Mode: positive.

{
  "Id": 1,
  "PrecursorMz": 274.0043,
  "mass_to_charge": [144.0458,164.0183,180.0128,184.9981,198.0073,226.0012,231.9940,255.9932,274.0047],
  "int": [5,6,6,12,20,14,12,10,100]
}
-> Ion formula probably C10H12NO2S3+. RT 6.9 min.

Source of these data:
Sample origin: Burkholderia cenocepacia
Instrument: impact II
Medium: LB
Time: 24 h
Extract: ethyl acetate liquid-liquid
Treatment: vehicle (DMSO)
Strain: J2315
Data set: Burkholderia trimethoprim SCFM2vsLB
Keywords: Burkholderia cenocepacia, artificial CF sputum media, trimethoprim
